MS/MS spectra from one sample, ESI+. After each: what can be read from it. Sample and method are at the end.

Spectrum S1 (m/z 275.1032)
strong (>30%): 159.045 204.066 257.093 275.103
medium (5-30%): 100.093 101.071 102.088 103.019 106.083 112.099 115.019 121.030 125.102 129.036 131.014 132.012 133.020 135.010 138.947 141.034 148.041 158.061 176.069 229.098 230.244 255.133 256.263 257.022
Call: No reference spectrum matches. No formula scored well. Neutral losses: H2O to 257.093, CH2O2 to 229.098. Small ions: 101.071 C4H9N2O+. Observed at 921 s. Collision energy 20.

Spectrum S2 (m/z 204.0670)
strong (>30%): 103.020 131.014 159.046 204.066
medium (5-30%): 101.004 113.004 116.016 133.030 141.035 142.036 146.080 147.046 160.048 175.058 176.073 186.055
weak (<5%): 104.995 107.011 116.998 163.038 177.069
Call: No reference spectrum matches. Formula candidates: C8H14NO3S+, score 0.91. Neutral losses: H2O to 186.055, CO to 176.073, CH3NO to 159.046. Small ions: 146.080 C6H12NO3+. Observed at 921 s. Collision energy 14.

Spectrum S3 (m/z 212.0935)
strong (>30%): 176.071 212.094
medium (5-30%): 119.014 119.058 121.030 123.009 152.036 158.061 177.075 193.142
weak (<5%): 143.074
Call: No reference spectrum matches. No formula scored well. Neutral losses: 2 H2O to 176.071, C3H9NO2 to 121.030. Observed at 924 s. Collision energy 14.5.

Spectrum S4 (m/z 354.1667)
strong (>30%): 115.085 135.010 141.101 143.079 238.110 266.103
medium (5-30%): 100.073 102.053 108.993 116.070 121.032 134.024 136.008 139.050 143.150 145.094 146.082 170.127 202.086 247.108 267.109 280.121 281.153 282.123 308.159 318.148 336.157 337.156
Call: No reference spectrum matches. No formula scored well. Neutral losses: H2O to 336.157. Small ions: 141.101 C7H13N2O+, 116.070 C5H10NO2+, 115.085 C5H11N2O+. Observed at 929 s. Collision energy 26.

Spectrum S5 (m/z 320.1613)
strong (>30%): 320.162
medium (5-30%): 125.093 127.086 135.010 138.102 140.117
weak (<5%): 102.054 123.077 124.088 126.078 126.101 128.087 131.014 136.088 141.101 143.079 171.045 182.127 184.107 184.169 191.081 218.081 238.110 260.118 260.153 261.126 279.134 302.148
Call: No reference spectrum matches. No formula scored well. Small ions: 140.117 C7H14N3+, 127.086 C6H11N2O+, 102.054 C4H8NO2+. Observed at 929 s. Collision energy 23.

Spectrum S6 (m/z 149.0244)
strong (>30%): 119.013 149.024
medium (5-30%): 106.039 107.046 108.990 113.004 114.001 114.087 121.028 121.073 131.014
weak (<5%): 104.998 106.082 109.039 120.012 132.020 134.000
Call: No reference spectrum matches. No formula scored well. Neutral losses: H2O to 131.014, CH2O to 119.013, 2 H2O to 113.004. Observed at 932 s. Collision energy 9.

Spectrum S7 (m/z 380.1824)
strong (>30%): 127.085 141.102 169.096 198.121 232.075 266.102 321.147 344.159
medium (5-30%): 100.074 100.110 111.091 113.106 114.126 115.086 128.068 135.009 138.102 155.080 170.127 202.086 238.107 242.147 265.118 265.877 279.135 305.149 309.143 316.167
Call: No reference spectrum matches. No formula scored well. Neutral losses: CH2O2 + H2O to 316.167. Small ions: 169.096 C8H13N2O2+, 155.080 C7H11N2O2+, 114.126 C7H16N+. Observed at 933 s. Collision energy 28.

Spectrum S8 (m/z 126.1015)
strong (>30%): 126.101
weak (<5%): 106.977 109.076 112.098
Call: Composition C6H12N3+; not identified further. This scan alone may not settle the call. Observed at 933 s. Collision energy 8.

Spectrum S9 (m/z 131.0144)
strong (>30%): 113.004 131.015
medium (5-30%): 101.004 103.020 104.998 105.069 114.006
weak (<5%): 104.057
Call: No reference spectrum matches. No formula scored well. Neutral losses: H2O to 113.004, CO to 103.020, CH2O to 101.004. Observed at 933 s. Collision energy 8.

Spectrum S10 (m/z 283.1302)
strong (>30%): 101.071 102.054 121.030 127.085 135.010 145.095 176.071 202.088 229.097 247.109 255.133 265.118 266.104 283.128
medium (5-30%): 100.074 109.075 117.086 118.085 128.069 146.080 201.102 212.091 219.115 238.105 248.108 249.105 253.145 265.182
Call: Ion C10H23N2O5S+, likely [M+H]+ of C10H22N2O5S; structure open. Confidence 0.76. Observed at 935 s. Collision energy 20.

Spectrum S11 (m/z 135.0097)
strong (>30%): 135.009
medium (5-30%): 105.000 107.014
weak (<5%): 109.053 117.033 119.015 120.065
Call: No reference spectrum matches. No formula scored well. Neutral losses: CO to 107.014, CH2O to 105.000. Observed at 935 s. Collision energy 8.

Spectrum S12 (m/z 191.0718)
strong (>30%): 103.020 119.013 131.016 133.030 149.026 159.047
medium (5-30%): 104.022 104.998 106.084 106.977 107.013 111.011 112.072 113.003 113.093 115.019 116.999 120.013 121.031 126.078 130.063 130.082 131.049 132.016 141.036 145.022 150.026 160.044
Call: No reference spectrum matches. No formula scored well. Neutral losses: CH4O to 159.047, C3H6 to 149.026. Observed at 936 s. Collision energy 13.

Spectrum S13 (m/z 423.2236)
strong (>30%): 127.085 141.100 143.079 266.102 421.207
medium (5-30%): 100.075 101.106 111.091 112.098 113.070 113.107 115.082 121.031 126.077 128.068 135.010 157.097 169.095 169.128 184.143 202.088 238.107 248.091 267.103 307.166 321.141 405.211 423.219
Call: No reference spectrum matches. No formula scored well. Small ions: 113.070 C5H9N2O+, 111.091 C6H11N2+, 100.075 C5H10NO+. Observed at 936 s. Collision energy 31.

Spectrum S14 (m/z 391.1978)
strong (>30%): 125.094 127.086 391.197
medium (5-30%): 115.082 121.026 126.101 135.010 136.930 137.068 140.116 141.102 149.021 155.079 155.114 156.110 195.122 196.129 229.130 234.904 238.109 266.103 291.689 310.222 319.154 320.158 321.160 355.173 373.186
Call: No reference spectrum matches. No formula scored well. Neutral losses: H2O to 373.186. Small ions: 127.086 C6H11N2O+, 126.101 C6H12N3+. Observed at 937 s. Collision energy 29.

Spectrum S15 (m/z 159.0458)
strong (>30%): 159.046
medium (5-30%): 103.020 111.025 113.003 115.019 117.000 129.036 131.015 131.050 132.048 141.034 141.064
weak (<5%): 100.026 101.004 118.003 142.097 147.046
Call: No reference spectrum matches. Formula candidates: C7H11O2S+, score 0.64. Neutral losses: CO to 131.050, C2H4 to 131.015, CH2O to 129.036, C3H6 to 117.000. Observed at 939 s. Collision energy 10.

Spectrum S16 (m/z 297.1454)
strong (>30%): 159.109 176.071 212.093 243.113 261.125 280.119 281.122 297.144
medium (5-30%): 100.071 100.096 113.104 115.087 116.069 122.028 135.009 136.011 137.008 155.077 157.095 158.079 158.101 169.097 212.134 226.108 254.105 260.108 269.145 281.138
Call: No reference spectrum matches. No formula scored well. Neutral losses: NH3 to 280.119, 2 H2O to 261.125, 3 H2O to 243.113. Observed at 939 s. Collision energy 21.

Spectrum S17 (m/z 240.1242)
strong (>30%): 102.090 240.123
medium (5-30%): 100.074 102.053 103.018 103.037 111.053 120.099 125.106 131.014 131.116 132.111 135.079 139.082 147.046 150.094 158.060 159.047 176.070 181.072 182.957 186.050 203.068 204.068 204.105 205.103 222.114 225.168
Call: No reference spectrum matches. No formula scored well. Small ions: 125.106 C7H13N2+, 102.090 C5H12NO+. Observed at 940 s. Collision energy 17.

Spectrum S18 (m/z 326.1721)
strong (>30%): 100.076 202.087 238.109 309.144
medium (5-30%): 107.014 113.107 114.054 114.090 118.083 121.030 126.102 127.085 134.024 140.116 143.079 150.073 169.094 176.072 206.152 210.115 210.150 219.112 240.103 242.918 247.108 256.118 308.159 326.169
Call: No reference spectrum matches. No formula scored well. Neutral losses: NH3 to 309.144. Small ions: 127.085 C6H11N2O+, 114.090 C6H12NO+, 114.054 C5H8NO2+. Observed at 944 s. Collision energy 24.

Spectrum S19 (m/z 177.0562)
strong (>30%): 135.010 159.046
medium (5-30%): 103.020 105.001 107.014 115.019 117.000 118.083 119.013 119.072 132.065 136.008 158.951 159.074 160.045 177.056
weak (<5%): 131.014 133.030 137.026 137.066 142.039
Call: Probably not a sample metabolite as such: aluminium adduct ion, AlC5H12NO4+. Confidence 0.73. Observed at 946 s. Collision energy 11.7.

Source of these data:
Sample origin: Homo sapiens
Acquired on: Agilent 6550 QTOF
Sample: method: HILIC positive mode; material: follicular fluid; sample source: Follicular fluid; fertility status: Control
Study: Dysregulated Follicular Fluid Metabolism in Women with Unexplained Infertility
